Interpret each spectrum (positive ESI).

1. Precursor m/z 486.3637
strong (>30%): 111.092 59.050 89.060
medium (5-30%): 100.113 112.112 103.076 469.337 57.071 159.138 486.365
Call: Tentative composition C23H52NO9+. Estimated probability 0.84. Eluted at 123 s.
Peaks:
486.365 = C23H52NO9+ (precursor)
159.138 = C9H19O2+
103.076 = C5H11O2+
89.060 = C4H9O2+
59.050 = C3H7O+
57.071 = C4H9+

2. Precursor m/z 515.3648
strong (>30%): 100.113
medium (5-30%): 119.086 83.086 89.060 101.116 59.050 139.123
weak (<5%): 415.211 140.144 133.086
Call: By mass alone: 139.123 C8H15N2+, 119.086 C9H11+, 100.113 C6H14N+, 89.060 C4H9O2+, 83.086 C6H11+. Eluted at 124 s.

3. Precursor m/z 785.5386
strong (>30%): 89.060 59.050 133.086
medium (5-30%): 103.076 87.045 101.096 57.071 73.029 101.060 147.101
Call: By mass alone: 133.086 C6H13O3+, 103.076 C5H11O2+, 101.096 C6H13O+, 101.060 C5H9O2+, 89.060 C4H9O2+, 87.045 C4H7O2+, 73.029 C3H5O2+, 57.071 C4H9+. Possible markers: 133.086 (polyethylene glycol unit), 89.060 (polyethylene glycol unit). Eluted at 124 s.

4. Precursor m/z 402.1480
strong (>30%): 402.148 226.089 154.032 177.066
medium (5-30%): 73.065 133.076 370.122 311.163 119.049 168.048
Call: The ion is C20H24N3O4S+. Class: Benzimidazoles. Estimated probability 0.99. Eluted at 126 s.
Peaks:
402.148 = C20H24N3O4S+ (precursor)
311.163 = C18H21N3O2+•
177.066 = C9H9N2O2+
168.048 = C8H10NOS+
154.032 = C7H8NOS+
133.076 = C8H9N2+
119.049 = C8H7O+
73.065 = C4H9O+

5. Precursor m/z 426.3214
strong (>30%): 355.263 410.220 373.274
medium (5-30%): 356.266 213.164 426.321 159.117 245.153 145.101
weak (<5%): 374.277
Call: The ion is C24H44NO5+. Eluted at 128 s.

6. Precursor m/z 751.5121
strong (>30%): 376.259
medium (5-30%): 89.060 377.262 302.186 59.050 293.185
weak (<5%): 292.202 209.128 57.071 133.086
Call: Tentative composition C42H67N6O6+. Estimated probability 0.81. Eluted at 130 s.
Peaks:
59.050 = C3H7O+
57.071 = C4H9+

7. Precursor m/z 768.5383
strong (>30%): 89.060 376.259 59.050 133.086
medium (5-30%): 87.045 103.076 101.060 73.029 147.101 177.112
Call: [2M+NH4]+ of C21H33N3O3; best candidate, uncertain: CC(C)(C)C(=O)Nc1cc(NC(=O)C(C)(C)C)cc(NC(=O)C(C)(C)C)c1. Class: Benzene and substituted derivatives. This ion alone may not settle the call. Estimated probability 0.70. Eluted at 132 s.
Peaks:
147.101 = C7H15O3+
103.076 = C5H11O2+
101.060 = C5H9O2+
87.045 = C4H7O2+
73.029 = C3H5O2+
59.050 = C3H7O+

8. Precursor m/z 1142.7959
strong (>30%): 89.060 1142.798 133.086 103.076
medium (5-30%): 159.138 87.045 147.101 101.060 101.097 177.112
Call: By mass alone: 159.138 C9H19O2+, 133.086 C6H13O3+, 103.076 C5H11O2+, 101.097 C6H13O+, 101.060 C5H9O2+, 89.060 C4H9O2+, 87.045 C4H7O2+. Possible markers: 133.086 (polyethylene glycol unit), 89.060 (polyethylene glycol unit). Eluted at 135 s.

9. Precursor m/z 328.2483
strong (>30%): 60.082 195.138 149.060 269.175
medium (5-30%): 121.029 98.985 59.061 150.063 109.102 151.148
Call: Tentative composition C18H34NO4+. Estimated probability 0.71. Eluted at 136 s.
Peaks:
195.138 = C12H19O2+
151.148 = C11H19+
149.060 = C9H9O2+
121.029 = C7H5O2+
109.102 = C8H13+
60.082 = C3H10N+

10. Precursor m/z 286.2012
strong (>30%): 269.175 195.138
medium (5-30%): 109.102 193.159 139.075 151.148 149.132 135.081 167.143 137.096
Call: Ion C15H28NO4+, likely [M+NH4]+ of C15H24O4; structure open. Estimated probability 0.99. Eluted at 136 s.
Peaks:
195.138 = C12H19O2+ loss of C3H9NO2
193.159 = C13H21O+ loss of C2H7NO3
167.143 = C11H19O+
151.148 = C11H19+
149.132 = C11H17+
139.075 = C8H11O2+
137.096 = C9H13O+
135.081 = C9H11O+
109.102 = C8H13+

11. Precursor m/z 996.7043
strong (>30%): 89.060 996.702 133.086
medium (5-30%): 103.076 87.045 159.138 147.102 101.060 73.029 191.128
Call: By mass alone: 147.102 C7H15O3+, 133.086 C6H13O3+, 103.076 C5H11O2+, 101.060 C5H9O2+, 89.060 C4H9O2+, 87.045 C4H7O2+. Possible markers: 133.086 (polyethylene glycol unit), 89.060 (polyethylene glycol unit). Eluted at 137 s.

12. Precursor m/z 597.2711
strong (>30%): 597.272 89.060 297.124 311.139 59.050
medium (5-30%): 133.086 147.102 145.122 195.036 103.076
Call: Ion C34H37N4O6+, likely [M+H]+ of C34H36N4O6; structure open. Class: Tetrapyrroles and derivatives. This scan alone may not settle the call. Estimated probability 0.84. Eluted at 137 s.
Peaks:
597.272 = C34H37N4O6+ (precursor)
297.124 = C17H17N2O3+
147.102 = C7H15O3+
145.122 = C8H17O2+
103.076 = C5H11O2+
59.050 = C3H7O+

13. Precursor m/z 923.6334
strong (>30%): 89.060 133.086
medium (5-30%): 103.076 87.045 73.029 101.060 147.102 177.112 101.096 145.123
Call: By mass alone: 145.123 C8H17O2+, 133.086 C6H13O3+, 103.076 C5H11O2+, 101.096 C6H13O+, 101.060 C5H9O2+, 89.060 C4H9O2+, 87.045 C4H7O2+, 73.029 C3H5O2+. Possible markers: 133.086 (polyethylene glycol unit), 89.060 (polyethylene glycol unit). Eluted at 138 s.

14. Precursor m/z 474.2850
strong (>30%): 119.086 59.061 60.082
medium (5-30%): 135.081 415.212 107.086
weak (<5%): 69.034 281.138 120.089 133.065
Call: By mass alone: 135.081 C9H11O+, 119.086 C9H11+, 107.086 C8H11+. Eluted at 138 s.

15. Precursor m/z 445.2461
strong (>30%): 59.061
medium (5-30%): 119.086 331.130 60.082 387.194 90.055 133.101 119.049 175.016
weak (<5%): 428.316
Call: By mass alone: 133.101 C10H13+, 119.086 C9H11+, 90.055 C3H8NO2+. Eluted at 141 s.

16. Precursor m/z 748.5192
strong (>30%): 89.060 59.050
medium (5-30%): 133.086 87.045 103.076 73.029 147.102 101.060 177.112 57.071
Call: By mass alone: 133.086 C6H13O3+, 103.076 C5H11O2+, 101.060 C5H9O2+, 89.060 C4H9O2+, 87.045 C4H7O2+, 73.029 C3H5O2+, 57.071 C4H9+. Possible markers: 133.086 (polyethylene glycol unit), 89.060 (polyethylene glycol unit). Eluted at 143 s.

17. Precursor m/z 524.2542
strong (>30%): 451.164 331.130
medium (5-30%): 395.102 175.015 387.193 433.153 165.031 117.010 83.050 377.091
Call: By mass alone: 83.050 C5H7O+. Eluted at 145 s.

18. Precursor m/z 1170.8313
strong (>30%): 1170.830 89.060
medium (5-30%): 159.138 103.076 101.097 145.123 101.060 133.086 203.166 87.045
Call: By mass alone: 145.123 C8H17O2+, 103.076 C5H11O2+, 101.097 C6H13O+, 101.060 C5H9O2+, 89.060 C4H9O2+, 87.045 C4H7O2+. Possible markers: 89.060 (polyethylene glycol unit). Eluted at 146 s.

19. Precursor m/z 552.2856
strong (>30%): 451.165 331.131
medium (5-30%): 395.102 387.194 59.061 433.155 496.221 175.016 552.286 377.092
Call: Not annotated. Eluted at 146 s.

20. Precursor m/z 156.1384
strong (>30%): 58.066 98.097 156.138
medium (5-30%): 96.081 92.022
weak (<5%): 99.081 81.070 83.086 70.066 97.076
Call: [M+H]+ of C9H17NO; best candidate, uncertain: Triacetonamine, CC1(C)CC(=O)CC(C)(C)N1. Estimated probability 0.66. Eluted at 147 s.
Peaks:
156.138 = C9H18NO+ (precursor)
99.081 = C6H11O+ loss of C3H7N
98.097 = C6H12N+ loss of C3H6O
96.081 = C6H10N+ loss of C3H8O
81.070 = C6H9+ loss of C3H9NO
58.066 = C3H8N+ loss of C6H10O
Ranked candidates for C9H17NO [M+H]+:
0.66 Triacetonamine, CC1(C)CC(=O)CC(C)(C)N1
0.34 other

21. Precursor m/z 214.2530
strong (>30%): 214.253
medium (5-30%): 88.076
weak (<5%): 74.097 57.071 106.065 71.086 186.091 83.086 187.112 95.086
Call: The ion is C14H32N+. Eluted at 148 s.

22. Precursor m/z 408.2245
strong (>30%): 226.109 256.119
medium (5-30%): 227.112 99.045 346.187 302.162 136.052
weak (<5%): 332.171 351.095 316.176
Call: By mass alone: 99.045 C5H7O2+. Eluted at 151 s.

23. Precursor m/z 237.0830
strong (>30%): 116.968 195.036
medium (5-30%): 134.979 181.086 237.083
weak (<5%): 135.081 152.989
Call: Likely calcium adduct ion: CaC8H21O3S+. Estimated probability 0.93. Eluted at 152 s.

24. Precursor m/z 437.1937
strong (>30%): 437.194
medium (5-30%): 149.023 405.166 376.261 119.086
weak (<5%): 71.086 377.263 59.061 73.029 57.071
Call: Tentative composition C24H30NaO6+. Estimated probability 0.70. Eluted at 155 s.
Peaks:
437.194 = C24H30NaO6+ (precursor)
149.023 = C8H5O3+
119.086 = C9H11+
73.029 = C3H5O2+
71.086 = C5H11+
57.071 = C4H9+

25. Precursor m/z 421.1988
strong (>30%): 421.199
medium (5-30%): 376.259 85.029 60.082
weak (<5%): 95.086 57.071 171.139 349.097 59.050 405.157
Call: By mass alone: 171.139 C10H19O2+, 95.086 C7H11+, 85.029 C4H5O2+, 59.050 C3H7O+. Possible markers: 85.029 (the acylcarnitine marker). Eluted at 156 s.

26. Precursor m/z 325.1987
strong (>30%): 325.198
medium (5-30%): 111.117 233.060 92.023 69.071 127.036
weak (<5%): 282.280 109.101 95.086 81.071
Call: Ion C16H30NaO5+, likely [M+Na]+ of C16H30O5; structure open. This ion alone may not settle the call. Estimated probability 0.89. Eluted at 157 s.
Peaks:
325.198 = C16H30NaO5+ (precursor)
127.036 = C4H8NaO3+
111.117 = C8H15+
109.101 = C8H13+
95.086 = C7H11+
81.071 = C6H9+
69.071 = C5H9+

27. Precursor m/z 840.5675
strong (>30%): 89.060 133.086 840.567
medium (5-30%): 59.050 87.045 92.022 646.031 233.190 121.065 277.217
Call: [M+NH4]+ of C42H78O15; a weak lead is Triton X-100.14, CC(C)(C)CC(C)(C)c1ccc(OCCOCCOCCOCCOCCOCCOCCOCCOCCOCCOCCOCCOCCOCCO)cc1 or something close to it. Estimated probability 0.50. Eluted at 159 s.
Peaks:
840.567 = C42H82NO15+ (precursor)
277.217 = C18H29O2+
233.190 = C16H25O+
133.086 = C6H13O3+
121.065 = C8H9O+
89.060 = C4H9O2+
87.045 = C4H7O2+
59.050 = C3H7O+
Ranked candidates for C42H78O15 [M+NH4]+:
0.32 Triton X-100.14, CC(C)(C)CC(C)(C)c1ccc(OCCOCCOCCOCCOCCOCCOCCOCCOCCOCCOCCOCCOCCOCCO)cc1
0.27 CCCCCCCCc1ccc(OCCOCCOCCOCCOCCOCCOCCOCCOCCOCCOCCOCCOCCOCCO)cc1
0.41 other

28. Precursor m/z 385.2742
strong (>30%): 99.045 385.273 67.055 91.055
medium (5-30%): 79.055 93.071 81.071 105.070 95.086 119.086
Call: By mass alone: 119.086 C9H11+, 105.070 C8H9+, 99.045 C5H7O2+, 95.086 C7H11+, 93.071 C7H9+, 91.055 C7H7+, 81.071 C6H9+, 79.055 C6H7+. Possible markers: 91.055 (benzyl or tropylium). Eluted at 160 s.

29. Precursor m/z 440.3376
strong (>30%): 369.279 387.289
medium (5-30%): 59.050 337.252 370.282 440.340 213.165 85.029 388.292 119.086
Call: The ion is C25H46NO5+. Eluted at 160 s.

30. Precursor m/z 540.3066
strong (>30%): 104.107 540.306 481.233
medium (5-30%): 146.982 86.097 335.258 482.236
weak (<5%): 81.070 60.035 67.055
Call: Ion C26H48NNaO7P+, likely [M+Na]+ of C26H48NO7P; structure open. Class: Glycerophospholipids. Estimated probability 0.99. Eluted at 168 s.
Peaks:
540.306 = C26H48NNaO7P+ (precursor)
481.233 = C23H39NaO7P+ loss of C3H9N
335.258 = C19H36NaO3+
146.982 = C2H5NaO4P+
104.107 = C5H14NO+
86.097 = C5H12N+

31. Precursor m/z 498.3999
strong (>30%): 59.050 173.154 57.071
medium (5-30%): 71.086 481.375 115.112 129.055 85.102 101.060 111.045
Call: Ion C25H56NO8+, likely [M+NH4]+ of C25H52O8; structure open. Class: Organooxygen compounds. Estimated probability 0.83. Eluted at 177 s.
Peaks:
481.375 = C25H53O8+ loss of NH3
173.154 = C10H21O2+
129.055 = C6H9O3+
115.112 = C7H15O+
111.045 = C6H7O2+
101.060 = C5H9O2+
85.102 = C6H13+
71.086 = C5H11+
59.050 = C3H7O+
57.071 = C4H9+
Ranked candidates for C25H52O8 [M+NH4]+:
0.38 CCCCOCC(C)OCC(C)OCC(C)OCC(C)OCC(C)OCC(C)OCC(C)O
0.04 CC(C)COC(C)COC(C)COC(C)COC(C)COC(C)COC(C)COC(C)CO
0.04 CCCCOC(C)COC(C)COC(C)COC(C)COC(C)COC(C)COC(C)CO
0.54 other

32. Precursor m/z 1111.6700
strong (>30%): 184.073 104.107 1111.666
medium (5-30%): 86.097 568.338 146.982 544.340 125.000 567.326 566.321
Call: By mass alone: 104.107 C5H14NO+, 86.097 C5H12N+. Possible markers: 104.107 (choline). Eluted at 182 s.

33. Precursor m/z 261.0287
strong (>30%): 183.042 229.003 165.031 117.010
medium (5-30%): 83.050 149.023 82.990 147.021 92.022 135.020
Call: Likely calcium adduct ion: CaC8H13O7+. Estimated probability 0.67. Eluted at 182 s.

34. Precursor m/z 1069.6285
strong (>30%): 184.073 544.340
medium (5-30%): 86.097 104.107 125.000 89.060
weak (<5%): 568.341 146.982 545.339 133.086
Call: By mass alone: 104.107 C5H14NO+, 89.060 C4H9O2+, 86.097 C5H12N+. Possible markers: 104.107 (choline). Eluted at 182 s.

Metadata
Organism: Homo sapiens
Acquired on: Q-Exactive MS
Study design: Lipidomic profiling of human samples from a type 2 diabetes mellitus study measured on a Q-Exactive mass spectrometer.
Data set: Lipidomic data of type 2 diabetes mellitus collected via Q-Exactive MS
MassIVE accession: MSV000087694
